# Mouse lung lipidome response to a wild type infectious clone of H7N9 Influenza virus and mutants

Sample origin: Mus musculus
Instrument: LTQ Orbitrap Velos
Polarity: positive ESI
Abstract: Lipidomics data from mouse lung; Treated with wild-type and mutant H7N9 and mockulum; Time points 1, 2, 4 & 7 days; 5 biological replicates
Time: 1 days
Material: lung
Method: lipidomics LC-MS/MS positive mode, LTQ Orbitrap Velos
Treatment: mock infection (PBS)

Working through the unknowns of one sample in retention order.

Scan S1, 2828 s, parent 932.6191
strong (>30%): 286.9902
medium (5-30%): 287.9945 341.3044 [C21H41O3+] 499.2242 627.5339 [C41H71O4+]
weak (<5%): 157.9622 163.8357 175.0237 276.1206 291.7570 337.3201 359.3102 414.3112 502.9544 511.5801 556.4042 572.6596 617.5267
Annotation: Tentatively the lipid PI 40:4 (C49H87O13P, [M+NH4]+). A better scan would help confirm this. Estimated probability 0.68.

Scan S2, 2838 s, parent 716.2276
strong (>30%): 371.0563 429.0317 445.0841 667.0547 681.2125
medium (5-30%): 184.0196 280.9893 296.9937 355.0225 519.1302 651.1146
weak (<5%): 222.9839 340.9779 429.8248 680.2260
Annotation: Reads as siloxane background ion. A better scan would help confirm this. Estimated probability 0.93.

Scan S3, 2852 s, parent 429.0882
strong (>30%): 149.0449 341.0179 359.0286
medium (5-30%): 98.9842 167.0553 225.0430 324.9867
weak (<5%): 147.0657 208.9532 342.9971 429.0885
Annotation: Reads as siloxane background ion. Estimated probability 0.95.

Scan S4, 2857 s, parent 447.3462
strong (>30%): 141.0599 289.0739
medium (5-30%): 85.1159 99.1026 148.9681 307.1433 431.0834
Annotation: Best ion formula, uncertain: C28H47O4+. A better scan would help confirm this. Much of the strong signal is not assigned to this ion.

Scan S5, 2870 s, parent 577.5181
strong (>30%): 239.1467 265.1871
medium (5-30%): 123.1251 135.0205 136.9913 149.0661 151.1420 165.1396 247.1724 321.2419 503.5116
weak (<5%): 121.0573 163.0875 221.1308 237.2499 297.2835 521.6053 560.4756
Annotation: The ion is C37H69O4+. A better scan would help confirm this.

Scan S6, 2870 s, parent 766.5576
strong (>30%): 625.5398 [C38H73O6+]
medium (5-30%): 184.0487 403.3530 549.5366 594.6089 603.5391 667.7557 685.7161 703.5504 706.5848 708.4099 721.5729 748.6501 749.5995
weak (<5%): 581.5643 597.4907 [C39H65O4+] 623.6958 624.8600
Annotation: Best ion formula, uncertain: C40H81NO10P+.

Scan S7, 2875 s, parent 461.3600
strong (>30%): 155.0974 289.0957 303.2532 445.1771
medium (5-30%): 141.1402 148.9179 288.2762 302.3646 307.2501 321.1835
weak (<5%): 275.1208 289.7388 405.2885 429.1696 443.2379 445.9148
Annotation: Best ion formula, uncertain: C29H49O4+. A better scan would help confirm this. Much of the strong signal is not assigned to this ion.

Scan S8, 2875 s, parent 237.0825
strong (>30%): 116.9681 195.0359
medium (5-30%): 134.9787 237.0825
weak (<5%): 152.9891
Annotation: Likely calcium adduct ion: CaC8H21O3S+. Estimated probability 0.93.

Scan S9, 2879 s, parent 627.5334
strong (>30%): 95.0856 [C7H11+] 341.3049 [C21H41O3+] 627.5334 [precursor]
medium (5-30%): 91.0543 [C7H7+] 93.0700 [C7H9+] 97.1013 [C7H13+] 105.0700 [C8H9+] 107.0856 [C8H11+] 109.1012 [C8H13+] 117.0700 [C9H9+] 119.0854 [C9H11+] 121.1013 [C9H13+] 123.1168 [C9H15+] 131.0855 [C10H11+] 133.1012 [C10H13+] 147.1167 [C11H15+] 203.1791 [C15H23+] 395.3152 [C24H43O4+]
Annotation: Best ion formula, uncertain: C41H71O4+.

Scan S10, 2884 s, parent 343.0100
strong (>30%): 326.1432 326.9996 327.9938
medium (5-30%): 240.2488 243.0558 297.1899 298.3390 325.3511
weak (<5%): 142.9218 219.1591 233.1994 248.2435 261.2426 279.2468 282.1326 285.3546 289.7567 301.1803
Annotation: Reads as inorganic or metal-containing ion. A better scan would help confirm this. Estimated probability 0.78.

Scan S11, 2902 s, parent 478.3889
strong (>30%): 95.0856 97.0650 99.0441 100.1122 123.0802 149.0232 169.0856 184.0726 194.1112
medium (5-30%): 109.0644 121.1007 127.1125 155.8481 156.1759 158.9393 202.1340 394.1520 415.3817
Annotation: By mass alone: 127.1125 C8H15O+, 121.1007 C9H13+, 100.1122 C6H14N+, 99.0441 C5H7O2+, 97.0650 C6H9O+, 95.0856 C7H11+.

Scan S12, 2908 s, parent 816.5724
strong (>30%): 631.5819
medium (5-30%): 184.0430 185.0610 599.5513 [C37H76O3P+] 629.6077 630.6896 647.5599 [C41H75O5+] 758.5973 798.6949
weak (<5%): 546.4794 632.4963 675.5781 756.6519 757.5728 [C43H82O8P+ (CHNO2 lost)] 771.5881 797.8965 799.6803
Annotation: Likely the lipid PS 38:2 (C44H82NO10P, [M+H]+). A better scan would help confirm this. Estimated probability 0.71.

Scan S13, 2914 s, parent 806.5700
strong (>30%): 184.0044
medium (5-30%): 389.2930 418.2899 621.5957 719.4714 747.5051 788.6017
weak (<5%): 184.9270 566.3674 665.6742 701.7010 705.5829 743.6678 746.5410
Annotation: Best ion formula, uncertain: C46H81NO8P+. A better scan would help confirm this.

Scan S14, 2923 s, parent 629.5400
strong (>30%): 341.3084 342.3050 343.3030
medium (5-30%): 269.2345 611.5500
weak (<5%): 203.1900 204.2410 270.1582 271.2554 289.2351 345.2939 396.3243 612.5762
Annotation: Best ion formula, uncertain: C41H71O4+. What was isolated is the M+2 isotope of that ion.

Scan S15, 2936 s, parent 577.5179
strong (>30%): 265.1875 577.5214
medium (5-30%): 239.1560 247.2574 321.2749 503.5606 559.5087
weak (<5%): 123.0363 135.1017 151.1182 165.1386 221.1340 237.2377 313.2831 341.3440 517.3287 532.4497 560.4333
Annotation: The ion is C37H69O4+. A better scan would help confirm this.

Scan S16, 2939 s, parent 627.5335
strong (>30%): 95.0856 [C7H11+] 341.3048 [C21H41O3+] 627.5326 [precursor]
medium (5-30%): 91.0544 [C7H7+] 93.0700 [C7H9+] 97.1012 [C7H13+] 105.0699 [C8H9+] 107.0855 [C8H11+] 109.1012 [C8H13+] 117.0697 [C9H9+] 119.0855 [C9H11+] 121.1011 [C9H13+] 123.1168 [C9H15+] 131.0855 [C10H11+] 133.1011 [C10H13+] 147.1167 [C11H15+] 203.1789 [C15H23+] 395.3140 [C24H43O4+]
Annotation: Best ion formula, uncertain: C41H71O4+.

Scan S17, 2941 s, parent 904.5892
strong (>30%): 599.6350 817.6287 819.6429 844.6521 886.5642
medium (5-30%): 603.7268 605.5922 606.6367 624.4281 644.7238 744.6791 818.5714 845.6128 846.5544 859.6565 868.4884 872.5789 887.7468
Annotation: Best ion formula, uncertain: C47H87NO13P+.

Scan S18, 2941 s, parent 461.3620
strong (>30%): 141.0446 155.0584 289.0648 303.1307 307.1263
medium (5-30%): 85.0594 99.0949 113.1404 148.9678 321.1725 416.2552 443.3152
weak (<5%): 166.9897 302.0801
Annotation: Best ion formula, uncertain: C29H49O4+. A better scan would help confirm this. Much of the strong signal is not assigned to this ion.

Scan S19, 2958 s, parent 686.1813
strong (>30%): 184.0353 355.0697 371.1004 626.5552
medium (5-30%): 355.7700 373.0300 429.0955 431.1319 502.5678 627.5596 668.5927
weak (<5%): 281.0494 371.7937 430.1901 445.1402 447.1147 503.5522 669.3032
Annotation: Reads as siloxane background ion. A better scan would help confirm this. Estimated probability 0.93.

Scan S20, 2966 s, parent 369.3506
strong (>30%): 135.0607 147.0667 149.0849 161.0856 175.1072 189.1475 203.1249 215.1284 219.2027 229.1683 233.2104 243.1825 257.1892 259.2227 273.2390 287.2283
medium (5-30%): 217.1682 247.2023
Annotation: The ion is C27H45+. A better scan would help confirm this. Much of the strong signal is not assigned to this ion.

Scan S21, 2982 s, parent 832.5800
strong (>30%): 184.0160 [C7H7NO3P+]
medium (5-30%): 184.8782 355.0542 647.6025 [C45H77NO+•] 773.5629 814.7446
weak (<5%): 281.0456 [C16H9O5+] 503.0738 520.4935 731.6501 745.6010 772.6100 774.6594 796.8069 813.8057
Annotation: Best ion formula, uncertain: C48H83NO8P+. A better scan would help confirm this. Estimated probability 0.68.

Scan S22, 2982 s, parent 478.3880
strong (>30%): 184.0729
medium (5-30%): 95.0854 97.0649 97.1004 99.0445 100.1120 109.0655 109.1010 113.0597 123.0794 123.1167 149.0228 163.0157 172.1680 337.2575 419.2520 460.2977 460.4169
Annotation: By mass alone: 123.1167 C9H15+, 113.0597 C6H9O2+, 109.1010 C8H13+, 109.0655 C7H9O+, 100.1120 C6H14N+, 99.0445 C5H7O2+, 97.1004 C7H13+, 97.0649 C6H9O+, 95.0854 C7H11+.

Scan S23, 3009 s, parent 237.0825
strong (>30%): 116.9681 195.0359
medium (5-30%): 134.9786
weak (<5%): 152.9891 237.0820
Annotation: Likely calcium adduct ion: CaC8H21O3S+. Estimated probability 0.93.

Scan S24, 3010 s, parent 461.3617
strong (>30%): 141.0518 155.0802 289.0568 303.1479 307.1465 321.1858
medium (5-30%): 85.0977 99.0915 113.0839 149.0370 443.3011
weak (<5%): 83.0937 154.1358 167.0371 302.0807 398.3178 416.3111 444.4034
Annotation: Best ion formula, uncertain: C29H49O4+. A better scan would help confirm this. Much of the strong signal is not assigned to this ion.

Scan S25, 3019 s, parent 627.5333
strong (>30%): 95.0856 [C7H11+] 341.3048 [C21H41O3+] 627.5334 [precursor]
medium (5-30%): 91.0543 [C7H7+] 93.0700 [C7H9+] 97.1012 [C7H13+] 105.0699 [C8H9+] 107.0856 [C8H11+] 109.1012 [C8H13+] 117.0699 [C9H9+] 119.0855 [C9H11+] 121.1013 [C9H13+] 123.1167 [C9H15+] 131.0855 [C10H11+] 133.1011 [C10H13+] 203.1790 [C15H23+] 237.0791 395.3149 [C24H43O4+]
Annotation: Best ion formula, uncertain: C41H71O4+.
